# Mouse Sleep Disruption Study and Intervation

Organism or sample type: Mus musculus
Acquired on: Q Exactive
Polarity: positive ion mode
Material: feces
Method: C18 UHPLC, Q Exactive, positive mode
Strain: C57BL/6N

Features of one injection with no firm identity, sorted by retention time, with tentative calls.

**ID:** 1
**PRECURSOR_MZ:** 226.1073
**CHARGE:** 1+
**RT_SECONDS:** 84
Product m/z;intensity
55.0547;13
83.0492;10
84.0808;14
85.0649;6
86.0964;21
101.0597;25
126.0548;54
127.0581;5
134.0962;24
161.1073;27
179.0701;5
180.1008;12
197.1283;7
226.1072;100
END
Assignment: Likely formula C11H15NO4 ([M+H]+, ion C11H16NO4+). Confidence 0.77.
Candidates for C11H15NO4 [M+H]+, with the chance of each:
- 5-(3-hydroxy-2-methyl-4-oxo-1-pyridinyl)pentanoic acid, Cc1c(O)c(=O)ccn1CCCCC(=O)O 0.15
- something else 0.85
Assigned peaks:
- 226.1072: precursor
- 180.1008: C10H14NO2+ (loss of CH2O2)
- 179.0701: C10H11O3+ (loss of CH5NO)
- 134.0962: C9H12N+ (loss of C2H4O4)
- 126.0548: C6H8NO2+
- 101.0597: C5H9O2+
- 86.0964: C5H12N+
- 85.0649: C5H9O+
- 84.0808: C5H10N+
- 83.0492: C5H7O+
- 55.0547: C4H7+

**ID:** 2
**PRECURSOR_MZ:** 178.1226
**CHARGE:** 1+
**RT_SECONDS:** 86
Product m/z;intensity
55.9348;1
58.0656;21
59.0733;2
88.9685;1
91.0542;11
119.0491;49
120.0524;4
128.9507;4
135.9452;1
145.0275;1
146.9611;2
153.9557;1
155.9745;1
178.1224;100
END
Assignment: Likely trimethyl(phenacyl)azanium, C[N+](C)(C)CC(=O)c1ccccc1 (C11H16NO, [M]+). A better scan would help confirm this. Confidence 0.72.
Candidates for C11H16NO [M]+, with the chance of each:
- trimethyl(phenacyl)azanium, C[N+](C)(C)CC(=O)c1ccccc1 0.72
- something else 0.28
Assigned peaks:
- 178.1224: precursor
- 119.0491: C8H7O+ from *CC(=O)c1ccccc1
- 91.0542: C7H7+ (loss of C4H9NO)
- 58.0656: C3H8N+ dimethyliminium

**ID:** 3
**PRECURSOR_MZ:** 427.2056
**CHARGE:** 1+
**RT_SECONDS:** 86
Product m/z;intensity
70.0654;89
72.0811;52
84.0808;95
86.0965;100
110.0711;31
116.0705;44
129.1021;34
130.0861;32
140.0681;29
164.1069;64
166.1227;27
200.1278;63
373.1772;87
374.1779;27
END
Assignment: Likely formula C20H30N2O8 ([M+H]+, ion C20H31N2O8+). A better scan would help confirm this. Confidence 0.74.
Candidates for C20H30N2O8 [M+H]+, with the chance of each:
- CC(C)C(NC(=O)C(Cc1ccccc1)NCC(=O)C(O)C(O)C(O)CO)C(=O)O (in silico) 0.10
- something else 0.90
Assigned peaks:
- 373.1772: C20H25N2O5+ (loss of 3 H2O)
- 200.1278: C10H18NO3+
- 166.1227: C10H16NO+
- 164.1069: C10H14NO+
- 129.1021: C6H13N2O+
- 116.0705: C5H10NO2+
- 86.0965: C5H12N+
- 84.0808: C5H10N+
- 72.0811: C4H10N+
- 70.0654: C4H8N+

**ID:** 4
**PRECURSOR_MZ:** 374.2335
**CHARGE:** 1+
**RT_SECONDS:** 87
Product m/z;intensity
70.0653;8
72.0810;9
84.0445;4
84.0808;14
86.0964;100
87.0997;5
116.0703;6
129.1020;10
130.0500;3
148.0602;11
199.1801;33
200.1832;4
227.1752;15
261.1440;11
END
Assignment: Fragments with one fitting formula: 116.0703 C5H10NO2+, 86.0964 C5H12N+, 84.0808 C5H10N+, 72.0810 C4H10N+, 70.0653 C4H8N+. Often a marker: 86.0964 (leucine or isoleucine immonium); isomers are possible. No confident formula. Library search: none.

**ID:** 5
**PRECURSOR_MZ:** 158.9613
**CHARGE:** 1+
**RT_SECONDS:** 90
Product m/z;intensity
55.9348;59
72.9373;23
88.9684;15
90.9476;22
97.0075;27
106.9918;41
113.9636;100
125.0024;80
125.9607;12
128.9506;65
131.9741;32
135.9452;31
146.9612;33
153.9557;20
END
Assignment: Reads as inorganic or metal-containing ion. Confidence 0.80.

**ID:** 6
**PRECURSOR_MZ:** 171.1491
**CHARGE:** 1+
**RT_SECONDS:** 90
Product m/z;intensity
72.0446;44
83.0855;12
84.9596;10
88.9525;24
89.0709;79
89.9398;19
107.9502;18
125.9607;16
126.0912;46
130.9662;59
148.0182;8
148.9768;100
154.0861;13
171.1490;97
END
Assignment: Ion formula C9H19N2O+; adduct and structure open. A better scan would help confirm this.

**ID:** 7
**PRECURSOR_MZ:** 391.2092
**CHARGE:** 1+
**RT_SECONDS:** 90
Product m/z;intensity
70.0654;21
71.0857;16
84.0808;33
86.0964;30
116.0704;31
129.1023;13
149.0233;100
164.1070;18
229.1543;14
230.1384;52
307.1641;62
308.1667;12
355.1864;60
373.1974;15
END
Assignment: Likely formula C17H30N2O8 ([M+H]+, ion C17H31N2O8+). Class: Carboxylic acids and derivatives. A better scan would help confirm this. Confidence 0.84.
Candidates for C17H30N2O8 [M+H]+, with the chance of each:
- CC(C)CC(NCC(=O)C(O)C(O)C(O)CO)C(=O)N1CCCC1C(=O)O (in silico) 0.12
- something else 0.88
Assigned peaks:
- 373.1974: C17H29N2O7+ (loss of H2O)
- 355.1864: C17H27N2O6+ (loss of 2 H2O)
- 307.1641: C16H23N2O4+ (loss of CH8O4)
- 230.1384: C11H20NO4+
- 229.1543: C11H21N2O3+
- 164.1070: C10H14NO+
- 149.0233: C8H5O3+
- 129.1023: C6H13N2O+
- 116.0704: C5H10NO2+
- 86.0964: C5H12N+
- 84.0808: C5H10N+
- 71.0857: C5H11+
- 70.0654: C4H8N+

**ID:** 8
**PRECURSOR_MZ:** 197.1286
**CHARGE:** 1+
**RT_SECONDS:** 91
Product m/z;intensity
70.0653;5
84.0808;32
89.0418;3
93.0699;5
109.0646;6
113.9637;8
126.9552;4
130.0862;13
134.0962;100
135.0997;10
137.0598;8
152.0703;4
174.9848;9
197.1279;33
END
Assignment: [M+H]+ of C10H16N2O2; best candidate, uncertain: alpha-Amino-1H-pyrrole-1-hexanoic acid, NC(CCCCn1cccc1)C(=O)O. Confidence 0.60.
Candidates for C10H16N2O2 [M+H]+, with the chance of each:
- alpha-Amino-1H-pyrrole-1-hexanoic acid, NC(CCCCn1cccc1)C(=O)O 0.60
- Amyclenomycin, NC1C=CC(CCC(N)C(=O)O)C=C1 0.06
- something else 0.34
Assigned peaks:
- 197.1279: precursor
- 137.0598: C8H9O2+ (loss of C2H8N2)
- 134.0962: C9H12N+ (loss of CH5NO2)
- 109.0646: C7H9O+ (loss of C3H8N2O)
- 93.0699: C7H9+
- 84.0808: C5H10N+
- 70.0653: C4H8N+

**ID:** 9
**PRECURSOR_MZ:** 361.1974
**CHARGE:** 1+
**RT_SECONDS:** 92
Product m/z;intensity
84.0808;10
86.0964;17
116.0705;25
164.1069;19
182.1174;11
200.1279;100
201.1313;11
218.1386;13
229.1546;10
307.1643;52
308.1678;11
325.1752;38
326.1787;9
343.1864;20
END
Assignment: Likely formula C16H28N2O7 ([M+H]+, ion C16H29N2O7+). Class: Carboxylic acids and derivatives. Confidence 0.77.
Assigned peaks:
- 343.1864: C16H27N2O6+ (loss of H2O)
- 325.1752: C16H25N2O5+ (loss of 2 H2O)
- 307.1643: C16H23N2O4+ (loss of 3 H2O)
- 229.1546: C11H21N2O3+
- 218.1386: C10H20NO4+
- 200.1279: C10H18NO3+
- 182.1174: C10H16NO2+
- 164.1069: C10H14NO+
- 116.0705: C5H10NO2+
- 86.0964: C5H12N+
- 84.0808: C5H10N+

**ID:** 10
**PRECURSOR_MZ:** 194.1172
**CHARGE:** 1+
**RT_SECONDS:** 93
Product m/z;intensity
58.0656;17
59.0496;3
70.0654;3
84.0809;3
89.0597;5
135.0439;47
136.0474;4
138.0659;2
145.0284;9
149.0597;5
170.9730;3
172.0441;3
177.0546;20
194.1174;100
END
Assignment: Ion formula probably C11H16NO2+. Confidence 0.79.
Candidates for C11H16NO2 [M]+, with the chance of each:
- (4-carboxyphenyl)methyl-trimethylazanium, C[N+](C)(C)Cc1ccc(C(=O)O)cc1 0.16
- something else 0.84
Assigned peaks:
- 194.1174: precursor
- 149.0597: C9H9O2+ (loss of C2H7N)
- 135.0439: C8H7O2+ (loss of C3H9N)
- 84.0809: C5H10N+
- 70.0654: C4H8N+
- 59.0496: C3H7O+
- 58.0656: C3H8N+

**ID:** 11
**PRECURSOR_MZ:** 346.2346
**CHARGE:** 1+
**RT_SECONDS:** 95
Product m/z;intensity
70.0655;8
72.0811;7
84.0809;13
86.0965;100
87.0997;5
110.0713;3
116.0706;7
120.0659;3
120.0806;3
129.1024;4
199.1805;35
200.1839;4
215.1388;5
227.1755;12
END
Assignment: [M+H]+ of C16H31N3O5; a weak lead is Leu-Leu-Thr, CC(C)CC(N)C(=O)NC(CC(C)C)C(=O)NC(C(=O)O)C(C)O or something close to it. Confidence 0.51.
Assigned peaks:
- 227.1755: C12H23N2O2+
- 215.1388: C10H19N2O3+
- 199.1805: C11H23N2O+
- 116.0706: C5H10NO2+
- 86.0965: C5H12N+
- 84.0809: C5H10N+
- 72.0811: C4H10N+
- 70.0655: C4H8N+

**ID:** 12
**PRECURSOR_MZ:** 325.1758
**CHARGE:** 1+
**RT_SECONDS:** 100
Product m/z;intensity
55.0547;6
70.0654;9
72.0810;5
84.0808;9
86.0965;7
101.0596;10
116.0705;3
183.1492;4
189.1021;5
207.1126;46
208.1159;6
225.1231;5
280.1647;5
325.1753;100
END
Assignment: Ion formula C16H25N2O5+; adduct and structure open. A better scan would help confirm this. Confidence 0.91.
Assigned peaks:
- 325.1753: precursor
- 225.1231: C11H17N2O3+
- 207.1126: C11H15N2O2+
- 189.1021: C11H13N2O+
- 183.1492: C10H19N2O+
- 116.0705: C5H10NO2+
- 101.0596: C5H9O2+
- 86.0965: C5H12N+
- 84.0808: C5H10N+
- 72.0810: C4H10N+
- 70.0654: C4H8N+
- 55.0547: C4H7+

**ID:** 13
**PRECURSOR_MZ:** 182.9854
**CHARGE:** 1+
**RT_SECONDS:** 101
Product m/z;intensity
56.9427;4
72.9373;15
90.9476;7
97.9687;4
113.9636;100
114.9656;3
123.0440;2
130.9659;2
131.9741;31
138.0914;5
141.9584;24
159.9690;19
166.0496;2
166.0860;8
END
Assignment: Reads as inorganic or metal-containing ion. Confidence 0.80.

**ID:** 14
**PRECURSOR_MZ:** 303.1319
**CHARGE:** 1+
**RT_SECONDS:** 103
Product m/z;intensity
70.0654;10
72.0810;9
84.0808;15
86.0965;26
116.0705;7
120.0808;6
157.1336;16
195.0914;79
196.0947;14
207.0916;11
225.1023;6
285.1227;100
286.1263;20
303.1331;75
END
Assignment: [M+H]+ of C16H18N2O4; best candidate, uncertain: Aspergillspin B, OCC(O)C(O)CC(O)c1nccc2c1[nH]c1ccccc12. Confidence 0.50.
Candidates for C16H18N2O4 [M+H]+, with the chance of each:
- Aspergillspin B, OCC(O)C(O)CC(O)c1nccc2c1[nH]c1ccccc12 0.50
- something else 0.50
Assigned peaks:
- 303.1331: precursor
- 285.1227: C16H17N2O3+ (loss of H2O)
- 225.1023: C14H13N2O+ (loss of C2H6O3)
- 207.0916: C14H11N2+ (loss of C2H8O4)
- 195.0914: C13H11N2+
- 120.0808: C8H10N+
- 116.0705: C5H10NO2+
- 86.0965: C5H12N+
- 84.0808: C5H10N+
- 72.0810: C4H10N+
- 70.0654: C4H8N+

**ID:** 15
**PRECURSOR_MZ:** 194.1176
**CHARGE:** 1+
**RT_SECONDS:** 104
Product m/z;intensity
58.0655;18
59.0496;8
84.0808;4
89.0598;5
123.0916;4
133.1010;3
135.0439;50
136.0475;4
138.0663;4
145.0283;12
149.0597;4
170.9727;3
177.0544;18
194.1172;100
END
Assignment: Ion formula probably C11H16NO2+. Confidence 0.79.
Candidates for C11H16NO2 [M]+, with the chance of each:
- (4-carboxyphenyl)methyl-trimethylazanium, C[N+](C)(C)Cc1ccc(C(=O)O)cc1 0.16
- something else 0.84
Assigned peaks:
- 194.1172: precursor
- 149.0597: C9H9O2+ (loss of C2H7N)
- 135.0439: C8H7O2+ (loss of C3H9N)
- 133.1010: C10H13+ (loss of CH3NO2)
- 84.0808: C5H10N+
- 59.0496: C3H7O+
- 58.0655: C3H8N+
